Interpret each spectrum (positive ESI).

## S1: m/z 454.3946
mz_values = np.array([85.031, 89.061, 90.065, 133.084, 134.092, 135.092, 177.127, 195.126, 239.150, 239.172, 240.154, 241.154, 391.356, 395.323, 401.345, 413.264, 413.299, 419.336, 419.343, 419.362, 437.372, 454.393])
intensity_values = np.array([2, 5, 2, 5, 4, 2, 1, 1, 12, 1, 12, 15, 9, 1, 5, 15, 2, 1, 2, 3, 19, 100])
Fragments with one fitting formula: 135.092 C8H11N2+, 89.061 C4H9O2+. Possible markers: 89.061 (polyethylene glycol unit). No confident formula. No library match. RT = 2.5 min

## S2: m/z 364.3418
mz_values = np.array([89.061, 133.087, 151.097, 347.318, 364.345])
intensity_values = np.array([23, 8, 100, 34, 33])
label = ["", "", "C6H15O4+", "C20H43O4+ (NH3 lost)", "precursor"]
Likely 2-[2-(2-tetradecoxyethoxy)ethoxy]ethanol, CCCCCCCCCCCCCCOCCOCCOCCO or a close isomer (C20H42O4, [M+NH4]+). Likely class: Organooxygen compounds. Estimated probability 0.72. RT = 2.6 min.
Structure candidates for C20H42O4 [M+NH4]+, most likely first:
- 72% 2-[2-(2-tetradecoxyethoxy)ethoxy]ethanol, CCCCCCCCCCCCCCOCCOCCOCCO
- 28% none of these

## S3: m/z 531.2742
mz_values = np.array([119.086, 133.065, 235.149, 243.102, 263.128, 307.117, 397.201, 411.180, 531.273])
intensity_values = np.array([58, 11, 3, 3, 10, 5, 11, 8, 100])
label = ["C9H11+", "C9H9O+", "C18H19+", "C15H15O3+", "C15H19O4+", "C16H19O6+", "C24H29O5+", "C24H27O6+", "precursor"]
Ion formula probably C33H39O6+. Another ion of the same compound would help confirm this. Estimated probability 0.79. RT = 2.6 min

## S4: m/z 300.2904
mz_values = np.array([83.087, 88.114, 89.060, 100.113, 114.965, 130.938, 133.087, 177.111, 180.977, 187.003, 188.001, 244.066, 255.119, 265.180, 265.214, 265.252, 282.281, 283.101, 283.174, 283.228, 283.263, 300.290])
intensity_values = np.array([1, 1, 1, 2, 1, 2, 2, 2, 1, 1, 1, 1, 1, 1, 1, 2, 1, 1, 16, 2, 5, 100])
Ion formula C18H38NO2+; adduct and structure open. A better scan would help confirm this. RT = 2.5 min

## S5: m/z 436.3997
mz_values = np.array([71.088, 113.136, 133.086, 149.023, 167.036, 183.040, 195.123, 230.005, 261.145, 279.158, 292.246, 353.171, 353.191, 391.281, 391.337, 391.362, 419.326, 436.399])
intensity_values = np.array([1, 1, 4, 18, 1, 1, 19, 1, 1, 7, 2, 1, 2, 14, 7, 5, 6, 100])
Ion formula probably C24H54NO5+. A better scan would help confirm this. RT = 2.6 min

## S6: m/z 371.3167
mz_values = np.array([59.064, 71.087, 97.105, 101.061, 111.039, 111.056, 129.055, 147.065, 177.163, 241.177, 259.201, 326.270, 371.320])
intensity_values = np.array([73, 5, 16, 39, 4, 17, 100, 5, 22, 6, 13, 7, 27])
label = ["", "", "", "C5H9O2+", "", "", "C6H9O3+", "C6H11O4+", "C13H21+", "", "", "", "precursor"]
Ion formula probably C22H43O4+. A better scan would help confirm this. Estimated probability 0.88. RT = 2.3 min

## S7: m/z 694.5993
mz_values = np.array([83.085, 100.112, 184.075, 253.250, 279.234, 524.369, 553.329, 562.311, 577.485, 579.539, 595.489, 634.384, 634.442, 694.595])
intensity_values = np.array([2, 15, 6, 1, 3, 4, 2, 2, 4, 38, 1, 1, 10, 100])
Fragments with one fitting formula: 100.112 C6H14N+. Candidate ion formulas, none certain: C42H80NO6+ (51% of fragment height). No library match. RT = 2.3 min

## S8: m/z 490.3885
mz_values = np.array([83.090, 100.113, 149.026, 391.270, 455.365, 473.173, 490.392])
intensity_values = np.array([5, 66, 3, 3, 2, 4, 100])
label = ["", "C6H14N+", "", "", "", "", "precursor"]
Ion formula probably C30H52NO4+. A better scan would help confirm this. Estimated probability 0.83. RT = 2.3 min

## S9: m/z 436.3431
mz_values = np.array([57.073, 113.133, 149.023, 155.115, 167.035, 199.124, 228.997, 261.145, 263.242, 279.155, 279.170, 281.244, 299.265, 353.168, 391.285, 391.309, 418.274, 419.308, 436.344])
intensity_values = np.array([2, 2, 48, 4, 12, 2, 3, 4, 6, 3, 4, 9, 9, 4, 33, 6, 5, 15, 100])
Neutral losses: C2H7N to 391.285. Fragments with one fitting formula: 113.133 C8H17+. No confident formula. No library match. RT = 2.3 min

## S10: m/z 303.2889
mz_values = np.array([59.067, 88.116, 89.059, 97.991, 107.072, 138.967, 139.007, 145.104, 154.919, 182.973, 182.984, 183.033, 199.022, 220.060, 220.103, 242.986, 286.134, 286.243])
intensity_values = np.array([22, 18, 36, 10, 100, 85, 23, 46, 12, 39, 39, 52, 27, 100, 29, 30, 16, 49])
Ion formula C18H39O3+; adduct and structure open. Another ion of the same compound would help confirm this. RT = 2.7 min

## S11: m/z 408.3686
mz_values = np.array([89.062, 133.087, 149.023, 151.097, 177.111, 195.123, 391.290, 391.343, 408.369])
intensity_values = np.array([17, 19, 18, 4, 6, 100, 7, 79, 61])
label = ["", "", "", "C6H15O4+", "", "C8H19O5+", "", "C22H47O5+ (NH3 lost)", "precursor"]
Tentatively 2-[2-[2-(2-tetradecoxyethoxy)ethoxy]ethoxy]ethanol, CCCCCCCCCCCCCCOCCOCCOCCOCCO or a related isomer (C22H46O5, [M+NH4]+). Likely class: Organooxygen compounds. Estimated probability 0.50. RT = 2.6 min.
Structure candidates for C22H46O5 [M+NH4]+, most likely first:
- 50% 2-[2-[2-(2-tetradecoxyethoxy)ethoxy]ethoxy]ethanol, CCCCCCCCCCCCCCOCCOCCOCCOCCO
- 50% none of these

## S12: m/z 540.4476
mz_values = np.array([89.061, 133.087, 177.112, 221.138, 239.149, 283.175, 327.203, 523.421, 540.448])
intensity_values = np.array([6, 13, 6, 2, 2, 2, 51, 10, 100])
label = ["", "", "", "", "", "C12H27O7+", "C14H31O8+", "C28H59O8+ (NH3 lost)", "precursor"]
C28H62NO8+; most likely C28H58O8 as [M+NH4]+. No structure assigned. Estimated probability 0.87. RT = 2.3 min.
Structure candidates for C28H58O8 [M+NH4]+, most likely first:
- 26% CCCCCCCCCCCCCCOCCOCCOCCOCCOCCOCCOCCO
- 6% CCCCCCCCCCCCC(C)OCCOCCOCCOCCOCCOCCOCCO (in silico)
- 68% none of these

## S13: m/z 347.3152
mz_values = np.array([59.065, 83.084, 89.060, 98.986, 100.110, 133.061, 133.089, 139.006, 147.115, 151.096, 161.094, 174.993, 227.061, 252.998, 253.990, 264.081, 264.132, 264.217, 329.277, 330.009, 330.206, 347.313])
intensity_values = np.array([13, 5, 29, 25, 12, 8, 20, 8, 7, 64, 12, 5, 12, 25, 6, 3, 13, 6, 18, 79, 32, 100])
Ion formula C20H43O4+; adduct and structure open. A better scan would help confirm this. RT = 2.6 min

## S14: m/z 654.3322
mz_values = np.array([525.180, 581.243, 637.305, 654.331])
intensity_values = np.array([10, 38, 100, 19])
label = ["C25H35O8P2+", "C29H43O8P2+ (C4H11N lost)", "C33H51O8P2+ (NH3 lost)", "precursor"]
[M+NH4]+ of C33H50O8P2; best candidate, uncertain: CC(C)(C)c1ccc(OP2(=O)OCC3(CO2)COP(=O)(Oc2ccc(C(C)(C)C)cc2C(C)(C)C)OC3)c(C(C)(C)C)c1. Estimated probability 0.63. RT = 2.7 min.
Structure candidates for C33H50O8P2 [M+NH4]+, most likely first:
- 63% CC(C)(C)c1ccc(OP2(=O)OCC3(CO2)COP(=O)(Oc2ccc(C(C)(C)C)cc2C(C)(C)C)OC3)c(C(C)(C)C)c1
- 37% none of these

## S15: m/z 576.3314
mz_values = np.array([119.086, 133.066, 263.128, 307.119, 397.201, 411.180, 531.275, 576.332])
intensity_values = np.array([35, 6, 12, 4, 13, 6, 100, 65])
Neutral losses: C2H7N to 531.275. Fragments with one fitting formula: 119.086 C9H11+. No confident formula. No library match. RT = 2.6 min

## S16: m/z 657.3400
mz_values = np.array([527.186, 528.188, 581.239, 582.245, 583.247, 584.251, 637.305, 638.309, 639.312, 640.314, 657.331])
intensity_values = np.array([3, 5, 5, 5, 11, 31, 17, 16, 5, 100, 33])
Neutral losses: NH3 to 640.314. Candidate ion formulas, none certain: C32H53N2O10S+ (49% of fragment height); C35H50ClN4O6+ (51% of fragment height). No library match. RT = 2.6 min

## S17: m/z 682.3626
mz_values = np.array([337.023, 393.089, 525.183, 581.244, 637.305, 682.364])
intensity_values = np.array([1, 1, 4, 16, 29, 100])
Neutral losses: C2H7N to 637.305. Candidate ion formulas, none certain: C31H56NO15+ (94% of fragment height). Assuming C31H56NO15+: main product ions: 637.305 C29H49O15+, 581.244 C25H41O15+, 525.183 C21H33O15+. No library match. RT = 2.5 min

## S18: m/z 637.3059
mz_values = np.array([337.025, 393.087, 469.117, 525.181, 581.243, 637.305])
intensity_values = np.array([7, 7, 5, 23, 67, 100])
label = ["", "C15H23O8P2+", "C21H27O8P2+", "C25H35O8P2+", "C29H43O8P2+ (C4H8 lost)", "precursor"]
Ion formula probably C33H51O8P2+. Another ion of the same compound would help confirm this. Estimated probability 0.76. RT = 2.5 min

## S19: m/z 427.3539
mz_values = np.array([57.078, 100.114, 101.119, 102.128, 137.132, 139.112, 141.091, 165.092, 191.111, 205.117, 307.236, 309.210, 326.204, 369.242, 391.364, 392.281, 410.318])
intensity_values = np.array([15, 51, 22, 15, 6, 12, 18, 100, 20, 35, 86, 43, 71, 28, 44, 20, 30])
Ion formula probably C29H47O2+. A better scan would help confirm this. RT = 2.5 min

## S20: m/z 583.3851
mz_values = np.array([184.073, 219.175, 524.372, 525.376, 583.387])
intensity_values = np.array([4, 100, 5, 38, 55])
label = ["", "C15H23O+", "", "", "precursor"]
Ion formula probably C33H51N4O5+. Estimated probability 0.57. RT = 2.4 min.
Structure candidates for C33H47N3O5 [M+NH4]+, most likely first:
- 46% CC(C)(C)c1cc(Cn2c(=O)[nH]c(=O)n(Cc3cc(C(C)(C)C)c(O)c(C(C)(C)C)c3)c2=O)cc(C(C)(C)C)c1O
- 54% none of these

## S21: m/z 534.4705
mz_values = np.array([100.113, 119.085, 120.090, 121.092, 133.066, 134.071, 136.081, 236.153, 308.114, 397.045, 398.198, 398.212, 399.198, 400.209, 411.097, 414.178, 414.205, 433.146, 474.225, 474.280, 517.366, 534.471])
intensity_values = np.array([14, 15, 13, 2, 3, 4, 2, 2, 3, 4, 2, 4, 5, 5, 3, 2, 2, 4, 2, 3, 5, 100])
Fragments with one fitting formula: 119.085 C9H11+, 100.113 C6H14N+. No confident formula. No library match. RT = 2.5 min

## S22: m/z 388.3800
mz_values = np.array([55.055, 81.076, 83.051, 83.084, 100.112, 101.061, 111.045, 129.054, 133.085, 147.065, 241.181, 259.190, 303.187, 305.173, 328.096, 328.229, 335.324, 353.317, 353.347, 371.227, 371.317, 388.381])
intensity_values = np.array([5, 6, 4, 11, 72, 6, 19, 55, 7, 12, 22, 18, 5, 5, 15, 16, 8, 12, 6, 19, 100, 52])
Fragments with one fitting formula: 111.045 C6H7O2+, 100.112 C6H14N+. No confident formula. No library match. RT = 2.3 min

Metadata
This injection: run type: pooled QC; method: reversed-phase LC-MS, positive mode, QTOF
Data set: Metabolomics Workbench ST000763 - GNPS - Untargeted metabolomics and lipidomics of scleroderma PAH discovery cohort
